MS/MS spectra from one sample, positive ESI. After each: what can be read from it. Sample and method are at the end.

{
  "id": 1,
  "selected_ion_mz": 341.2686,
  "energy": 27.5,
  "peaks": {"55.055": [26, "C4H7+"],"67.055": [39, "C5H7+"],"69.071": [77, "C5H9+"],"79.055": [29, "C6H7+"],"81.071": [100, "C6H9+"],"93.070": [59, "C7H9+"],"95.086": [71, "C7H11+"],"105.070": [32, "C8H9+"],"107.086": [43, "C8H11+"],"109.102": [61, "C8H13+"],"121.102": [34, "C9H13+"],"123.117": [27, "C9H15+"],"135.117": [28, "C10H15+"],"244.155": 30}
}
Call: Ion C20H37O4+, likely [M+H]+ of C20H36O4; structure open.

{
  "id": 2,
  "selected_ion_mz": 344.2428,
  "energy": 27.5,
  "peaks": {"67.055": [27, "C5H7+"],"69.071": [38, "C5H9+"],"71.050": [25, "C4H7O+"],"79.055": [44, "C6H7+"],"81.070": [29, "C6H9+"],"93.070": [37, "C7H9+"],"95.086": [32, "C7H11+"],"97.065": [100, "C6H9O+"],"105.070": [50, "C8H9+"],"107.086": [30, "C8H11+"],"131.086": [27, "C10H11+"],"137.060": [35, "C8H9O2+"],"313.108": 50,"327.125": 24}
}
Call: Ion C18H34NO5+, likely [M+NH4]+ of C18H30O5; structure open.

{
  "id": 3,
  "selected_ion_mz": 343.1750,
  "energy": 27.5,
  "peaks": {"69.034": [20, "C4H5O+"],"79.055": [13, "C6H7+"],"81.071": [26, "C6H9+"],"85.029": [44, "C4H5O2+"],"93.070": [16, "C7H9+"],"95.050": [20, "C6H7O+"],"97.029": [16, "C5H5O2+"],"107.086": [13, "C8H11+"],"109.065": [17, "C7H9O+"],"127.039": [11, "C6H7O3+"],"137.060": [20, "C8H9O2+"],"145.101": [17, "C11H13+"],"163.112": [100, "C11H15O+"],"181.122": [18, "C11H17O2+"]}
}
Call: Ion C17H27O7+, likely [M+H]+ of C17H26O7; structure open.
Chance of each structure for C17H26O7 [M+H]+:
  Jasmolone glucoside, CCC=CCC1=C(C)C(OC2OC(CO)C(O)C(O)C2O)CC1=O: 0.13
  not listed: 0.87

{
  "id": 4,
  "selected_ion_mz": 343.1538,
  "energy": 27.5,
  "peaks": {"137.060": [37, "C8H9O2+"],"146.036": [17, "C9H6O2+•"],"161.060": [100, "C10H9O2+"],"163.075": [32, "C10H11O2+"],"175.075": [53, "C11H11O2+"],"233.096": [17, "C17H13O+"],"237.091": [17, "C16H13O2+"],"265.086": [45, "C17H13O3+ (C3H10O2 lost)"],"293.117": [28, "C19H17O3+ (CH6O2 lost)"],"297.113": [32, "C18H17O4+ (C2H6O lost)"],"299.127": [17, "C18H19O4+ (C2H4O lost)"],"311.127": 70,"325.143": [21, "C20H21O4+ (H2O lost)"],"343.153": [47, "C20H23O5+ (precursor)"]}
}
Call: Ion C20H23O5+, likely [M+H]+ of C20H22O5; structure open.
Chance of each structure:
  Dihydrodehydrodiconiferyl alcohol, COc1cc(C2Oc3c(OC)cc(CCCO)cc3C2CO)ccc1O as [M+H-H2O]+: 0.12
  COc1cc(-c2oc3c(OC)cc(CCCO)cc3c2C)ccc1O as [M+H]+ (in silico): 0.03
  not listed: 0.85

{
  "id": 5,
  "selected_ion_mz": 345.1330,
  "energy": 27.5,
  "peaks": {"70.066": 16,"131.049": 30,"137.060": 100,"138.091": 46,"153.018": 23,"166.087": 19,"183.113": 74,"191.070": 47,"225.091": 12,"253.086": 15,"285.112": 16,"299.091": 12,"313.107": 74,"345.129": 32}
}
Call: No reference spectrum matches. No confident formula. Mass differences fit CH4O to 313.107, C2H6O to 299.091, C2H4O2 to 285.112. By mass alone: 166.087 C9H12NO2+, 138.091 C8H12NO+, 137.060 C8H9O2+.

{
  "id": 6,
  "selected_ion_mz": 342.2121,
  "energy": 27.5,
  "peaks": {"55.055": [9, "C4H7+"],"57.071": [15, "C4H9+"],"69.034": [5, "C4H5O+"],"81.034": [5, "C5H5O+"],"83.086": [6, "C6H11+"],"84.045": 9,"85.029": [22, "C4H5O2+"],"89.060": [46, "C4H9O2+"],"101.097": [18, "C6H13O+"],"107.071": [43, "C4H11O3+"],"137.060": [6, "C8H9O2+"],"163.133": [100, "C8H19O3+"],"284.104": 6,"311.126": 5}
}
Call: Likely CCCCOCCOCCOC1OC(CO)C(O)C(O)C1O or a close isomer (C14H28O8, [M+NH4]+). Class: Organooxygen compounds.
Chance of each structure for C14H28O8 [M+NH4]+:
  CCCCOCCOCCOC1OC(CO)C(O)C(O)C1O: 0.72
  not listed: 0.28

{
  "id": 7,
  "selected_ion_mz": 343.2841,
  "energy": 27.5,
  "peaks": {"55.055": [19, "C4H7+"],"67.055": [21, "C5H7+"],"69.071": [100, "C5H9+"],"81.071": [48, "C6H9+"],"91.055": [17, "C7H7+"],"93.071": [23, "C7H9+"],"95.086": [43, "C7H11+"],"109.102": [19, "C8H13+"],"111.117": [31, "C8H15+"],"137.060": [16, "C8H9O2+"],"139.112": [23, "C9H15O+"],"161.060": 15,"167.071": 15,"307.263": [15, "C20H35O2+ (2 H2O lost)"]}
}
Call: Ion C20H39O4+, likely [M+H]+ of C20H38O4; structure open.

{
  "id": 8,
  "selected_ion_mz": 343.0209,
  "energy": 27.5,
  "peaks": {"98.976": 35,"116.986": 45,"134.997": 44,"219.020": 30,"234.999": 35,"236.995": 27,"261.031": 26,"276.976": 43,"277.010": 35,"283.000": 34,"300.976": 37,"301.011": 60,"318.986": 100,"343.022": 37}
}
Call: Likely metal adduct ion.

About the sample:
Species named by the depositors: Triadica sebifera
Acquired on: Q Exactive
Title: Reference metabolome of Triadica sebifera, several tissues, redundant spectra removed
